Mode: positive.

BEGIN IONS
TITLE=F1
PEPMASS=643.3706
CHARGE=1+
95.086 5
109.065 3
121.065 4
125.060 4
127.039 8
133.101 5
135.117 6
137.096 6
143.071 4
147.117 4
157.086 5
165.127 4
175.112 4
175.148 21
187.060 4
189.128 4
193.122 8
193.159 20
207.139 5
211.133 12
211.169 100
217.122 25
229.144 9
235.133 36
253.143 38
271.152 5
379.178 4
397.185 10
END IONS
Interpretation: Tentative formulas, best first: C33H55O12+ (score 0.36, explains 94%). By mass alone: 137.096 C9H13O+, 135.117 C10H15+, 133.101 C10H13+. Retention time: 6.1 min.

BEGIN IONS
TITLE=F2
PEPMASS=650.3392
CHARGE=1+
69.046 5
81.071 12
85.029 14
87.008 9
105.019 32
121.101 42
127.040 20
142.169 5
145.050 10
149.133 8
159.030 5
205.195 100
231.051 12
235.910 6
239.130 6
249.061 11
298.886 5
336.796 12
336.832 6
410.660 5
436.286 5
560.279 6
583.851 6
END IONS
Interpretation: C30H52NO14+; most likely C30H48O14 as [M+NH4]+. No structure assigned. A better scan would help confirm this. Confidence 0.87. Retention time: 6.3 min.
Assigned peaks: m/z 81.071 C6H9+ | m/z 85.029 C4H5O2+ | m/z 87.008 C3H3O3+ | m/z 105.019 C3H5O4+ | m/z 121.101 C9H13+ | m/z 145.050 C6H9O4+ | m/z 149.133 C11H17+ | m/z 205.195 C15H25+ | m/z 231.051 C9H11O7+ | m/z 249.061 C9H13O8+ | m/z 436.286 C28H38NO3+

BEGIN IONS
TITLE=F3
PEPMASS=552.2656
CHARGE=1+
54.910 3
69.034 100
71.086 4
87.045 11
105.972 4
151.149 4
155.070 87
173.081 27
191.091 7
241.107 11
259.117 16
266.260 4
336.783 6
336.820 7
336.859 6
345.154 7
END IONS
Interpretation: Likely CC(O)CC(=O)OC(C)CC(=O)OC(C)CC(=O)OC(C)CC(=O)OC(C)CC(=O)OC(C)CC(=O)O (C24H38O13, [M+NH4]+). Class: Carboxylic acids and derivatives. Confidence 0.78. Retention time: 6.8 min.
Candidates for C24H38O13 [M+NH4]+, with the chance of each: CC(O)CC(=O)OC(C)CC(=O)OC(C)CC(=O)OC(C)CC(=O)OC(C)CC(=O)OC(C)CC(=O)O (0.78) | something else (0.22)
Assigned peaks: m/z 69.034 C4H5O+ | m/z 87.045 C4H7O2+ | m/z 151.149 C11H19+ | m/z 155.070 C8H11O3+ | m/z 173.081 C8H13O4+ | m/z 191.091 C8H15O5+ | m/z 241.107 C12H17O5+ | m/z 259.117 C12H19O6+ | m/z 345.154 C16H25O8+

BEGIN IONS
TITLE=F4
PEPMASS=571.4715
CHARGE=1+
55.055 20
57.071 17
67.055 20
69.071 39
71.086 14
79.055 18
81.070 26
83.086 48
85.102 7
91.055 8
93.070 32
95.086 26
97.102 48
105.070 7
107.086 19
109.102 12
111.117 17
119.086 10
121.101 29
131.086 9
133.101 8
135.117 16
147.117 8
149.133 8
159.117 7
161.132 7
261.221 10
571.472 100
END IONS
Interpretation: Best ion formula, uncertain: C37H63O4+. Retention time: 7.7 min.
Assigned peaks: m/z 55.055 C4H7+ | m/z 57.071 C4H9+ | m/z 67.055 C5H7+ | m/z 69.071 C5H9+ | m/z 71.086 C5H11+ | m/z 79.055 C6H7+ | m/z 81.070 C6H9+ | m/z 83.086 C6H11+ | m/z 85.102 C6H13+ | m/z 91.055 C7H7+ | m/z 93.070 C7H9+ | m/z 95.086 C7H11+ | m/z 97.102 C7H13+ | m/z 105.070 C8H9+ | m/z 107.086 C8H11+ | m/z 109.102 C8H13+ | m/z 111.117 C8H15+ | m/z 119.086 C9H11+ | m/z 121.101 C9H13+ | m/z 131.086 C10H11+ | m/z 133.101 C10H13+ | m/z 135.117 C10H15+ | m/z 147.117 C11H15+ | m/z 149.133 C11H17+ | m/z 159.117 C12H15+ | m/z 161.132 C12H17+ | m/z 261.221 C18H29O+ | m/z 571.472 C37H63O4+ (precursor)

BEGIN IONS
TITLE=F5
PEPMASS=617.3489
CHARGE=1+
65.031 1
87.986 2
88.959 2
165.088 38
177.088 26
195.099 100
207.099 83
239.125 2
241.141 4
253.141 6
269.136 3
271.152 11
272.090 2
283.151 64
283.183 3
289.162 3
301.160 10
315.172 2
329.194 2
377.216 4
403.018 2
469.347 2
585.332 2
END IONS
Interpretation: Best ion formula, uncertain: C23H45N12O8+. Confidence 0.60. Retention time: 6.5 min.
Candidates for C23H44N12O8 [M+H]+, with the chance of each: COCN(COC)c1nc(NCNc2nc(N(COC)COC)nc(N(COC)COC)n2)nc(N(COC)COC)n1 (0.21) | something else (0.79)
Assigned peaks: m/z 165.088 C6H9N6+ | m/z 177.088 C7H9N6+ | m/z 195.099 C7H11N6O+ | m/z 207.099 C8H11N6O+

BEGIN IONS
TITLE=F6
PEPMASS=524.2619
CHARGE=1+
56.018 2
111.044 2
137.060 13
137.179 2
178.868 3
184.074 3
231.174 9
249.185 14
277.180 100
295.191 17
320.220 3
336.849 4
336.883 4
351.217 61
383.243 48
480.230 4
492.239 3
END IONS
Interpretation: Best ion formula, uncertain: C23H43NO10P+. This ion alone may not settle the call. Confidence 0.68. Retention time: 6.1 min.
Assigned peaks: m/z 137.060 C8H9O2+ | m/z 231.174 C16H23O+ | m/z 249.185 C16H25O2+ | m/z 277.180 C17H25O3+ | m/z 295.191 C17H27O4+ | m/z 351.217 C20H31O5+ loss of C3H12NO5P | m/z 383.243 C21H35O6+ loss of C2H8NO4P

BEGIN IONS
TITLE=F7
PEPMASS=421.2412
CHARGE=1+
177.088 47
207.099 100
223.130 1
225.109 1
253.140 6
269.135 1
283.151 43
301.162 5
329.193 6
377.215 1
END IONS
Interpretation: Likely COCOCN(COC)c1nc(N(COC)COC)nc(N(COC)COC)n1 (C16H32N6O7, [M+H]+). Class: Organonitrogen compounds. Confidence 0.76. Retention time: 6.6 min.
Candidates for C16H32N6O7 [M+H]+, with the chance of each: COCOCN(COC)c1nc(N(COC)COC)nc(N(COC)COC)n1 (0.76) | something else (0.24)
Assigned peaks: m/z 177.088 C7H9N6+ | m/z 253.140 C9H21N2O6+ loss of C7H12N4O | m/z 283.151 C10H23N2O7+ loss of C6H10N4 | m/z 301.162 C11H21N6O4+ loss of C5H12O3 | m/z 329.193 C13H25N6O4+ loss of C3H8O3

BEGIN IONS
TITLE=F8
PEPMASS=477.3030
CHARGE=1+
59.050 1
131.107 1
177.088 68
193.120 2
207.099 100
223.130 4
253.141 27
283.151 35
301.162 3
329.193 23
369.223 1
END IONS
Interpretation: Not annotated. Retention time: 7.8 min.

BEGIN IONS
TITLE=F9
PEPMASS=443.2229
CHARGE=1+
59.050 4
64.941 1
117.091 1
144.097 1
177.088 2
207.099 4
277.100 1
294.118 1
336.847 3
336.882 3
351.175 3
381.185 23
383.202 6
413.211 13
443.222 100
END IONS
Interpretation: Best ion formula, uncertain: C16H32N6NaO7+. Confidence 0.66. Retention time: 6.6 min.
Assigned peaks: m/z 59.050 C3H7O+ | m/z 117.091 C6H13O2+ | m/z 277.100 C8H18N2NaO7+ loss of C8H14N4 | m/z 294.118 C10H17N5NaO4+ loss of C6H15NO3 | m/z 351.175 C13H24N6NaO4+ loss of C3H8O3 | m/z 381.185 C14H26N6NaO5+ loss of C2H6O2 | m/z 383.202 C14H28N6NaO5+ loss of C2H4O2 | m/z 413.211 C15H30N6NaO6+ loss of CH2O | m/z 443.222 C16H32N6NaO7+ (precursor)

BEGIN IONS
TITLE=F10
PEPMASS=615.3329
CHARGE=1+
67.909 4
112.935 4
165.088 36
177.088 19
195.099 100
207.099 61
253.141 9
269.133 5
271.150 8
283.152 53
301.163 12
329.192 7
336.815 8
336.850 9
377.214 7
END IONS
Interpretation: Tentative formulas, best first: C29H52NaO12+ (score 0.19, explains 84%). Retention time: 6.6 min.

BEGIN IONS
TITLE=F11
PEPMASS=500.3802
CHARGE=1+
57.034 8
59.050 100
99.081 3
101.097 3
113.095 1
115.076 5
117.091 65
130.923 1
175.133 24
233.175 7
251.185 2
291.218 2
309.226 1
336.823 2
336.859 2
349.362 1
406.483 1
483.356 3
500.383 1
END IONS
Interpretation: Likely PPG (8), CC(O)COC(C)COC(C)COC(C)COC(C)COC(C)COC(C)COC(C)CO (C24H50O9, [M+NH4]+). Class: Organooxygen compounds. Confidence 0.72. Retention time: 6.6 min.
Candidates for C24H50O9 [M+NH4]+, with the chance of each: PPG (8), CC(O)COC(C)COC(C)COC(C)COC(C)COC(C)COC(C)COC(C)CO (0.72) | CC(O)COC(C)COC(C)COC(C)COCC(C)OCC(C)OCC(C)OCC(C)O (0.06) | something else (0.22)
Assigned peaks: m/z 57.034 C3H5O+ | m/z 59.050 C3H7O+ | m/z 115.076 C6H11O2+ | m/z 117.091 C6H13O2+ | m/z 175.133 C9H19O3+ | m/z 233.175 C12H25O4+ | m/z 500.383 C24H54NO9+ (precursor)

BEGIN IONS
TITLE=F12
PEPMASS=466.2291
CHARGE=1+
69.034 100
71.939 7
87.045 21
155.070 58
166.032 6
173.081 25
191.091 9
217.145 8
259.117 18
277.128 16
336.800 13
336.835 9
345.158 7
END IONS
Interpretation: Tentatively CC(O)CC(=O)OC(C)CC(=O)OC(C)CC(=O)OC(C)CC(=O)OC(C)CC(=O)O (C20H32O11, [M+NH4]+). Class: Carboxylic acids and derivatives. Confidence 0.66. Retention time: 6.3 min.
Candidates for C20H32O11 [M+NH4]+, with the chance of each: CC(O)CC(=O)OC(C)CC(=O)OC(C)CC(=O)OC(C)CC(=O)OC(C)CC(=O)O (0.66) | something else (0.34)
Assigned peaks: m/z 69.034 C4H5O+ | m/z 87.045 C4H7O2+ | m/z 155.070 C8H11O3+ | m/z 173.081 C8H13O4+ | m/z 191.091 C8H15O5+ | m/z 217.145 C11H21O4+ | m/z 259.117 C12H19O6+ | m/z 277.128 C12H21O7+ loss of C8H15NO4

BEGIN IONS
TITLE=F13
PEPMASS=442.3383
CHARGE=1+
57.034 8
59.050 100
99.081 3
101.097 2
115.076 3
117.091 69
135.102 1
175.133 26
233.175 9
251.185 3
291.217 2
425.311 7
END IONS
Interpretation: Likely PPG (7), CC(O)COC(C)COC(C)COC(C)COC(C)COC(C)COC(C)CO (C21H44O8, [M+NH4]+). Class: Organooxygen compounds. Confidence 0.86. Retention time: 6.2 min.
Candidates for C21H44O8 [M+NH4]+, with the chance of each: PPG (7), CC(O)COC(C)COC(C)COC(C)COC(C)COC(C)COC(C)CO (0.86) | CC(O)COCC(C)OCC(C)OCC(C)OCC(C)OCC(C)OCC(C)O (0.03) | something else (0.11)
Assigned peaks: m/z 57.034 C3H5O+ | m/z 59.050 C3H7O+ | m/z 117.091 C6H13O2+ | m/z 175.133 C9H19O3+ | m/z 233.175 C12H25O4+ | m/z 425.311 C21H45O8+ loss of NH3

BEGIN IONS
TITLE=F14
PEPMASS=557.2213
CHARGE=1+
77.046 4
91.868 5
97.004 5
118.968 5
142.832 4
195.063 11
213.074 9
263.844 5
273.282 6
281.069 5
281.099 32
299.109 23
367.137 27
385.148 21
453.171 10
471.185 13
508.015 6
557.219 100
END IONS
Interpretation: Likely CC(O)CC(=O)OC(C)CC(=O)OC(C)CC(=O)OC(C)CC(=O)OC(C)CC(=O)OC(C)CC(=O)O (C24H38O13, [M+Na]+). Class: Carboxylic acids and derivatives. Confidence 0.78. Retention time: 6.8 min.
Candidates for C24H38O13 [M+Na]+, with the chance of each: CC(O)CC(=O)OC(C)CC(=O)OC(C)CC(=O)OC(C)CC(=O)OC(C)CC(=O)OC(C)CC(=O)O (0.78) | something else (0.22)
Assigned peaks: m/z 195.063 C8H12NaO4+ | m/z 213.074 C8H14NaO5+ | m/z 281.099 C12H18NaO6+ | m/z 299.109 C12H20NaO7+ | m/z 367.137 C16H24NaO8+ loss of C8H14O5 | m/z 557.219 C24H38NaO13+ (precursor)

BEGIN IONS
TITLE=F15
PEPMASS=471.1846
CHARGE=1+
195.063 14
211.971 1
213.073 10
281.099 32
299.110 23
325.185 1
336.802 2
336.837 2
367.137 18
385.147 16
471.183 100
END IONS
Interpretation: Likely CC(O)CC(=O)OC(C)CC(=O)OC(C)CC(=O)OC(C)CC(=O)OC(C)CC(=O)O (C20H32O11, [M+Na]+). Class: Carboxylic acids and derivatives. Confidence 0.78. Retention time: 6.3 min.
Candidates for C20H32O11 [M+Na]+, with the chance of each: CC(O)CC(=O)OC(C)CC(=O)OC(C)CC(=O)OC(C)CC(=O)OC(C)CC(=O)O (0.78) | something else (0.22)
Assigned peaks: m/z 195.063 C8H12NaO4+ | m/z 213.073 C8H14NaO5+ | m/z 281.099 C12H18NaO6+ loss of C8H14O5 | m/z 299.110 C12H20NaO7+ loss of C8H12O4 | m/z 367.137 C16H24NaO8+ loss of C4H8O3 | m/z 385.147 C16H26NaO9+ loss of C4H6O2 | m/z 471.183 C20H32NaO11+ (precursor)

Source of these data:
Sample origin: Dischidia major
Instrument: Orbitrap Fusion
Run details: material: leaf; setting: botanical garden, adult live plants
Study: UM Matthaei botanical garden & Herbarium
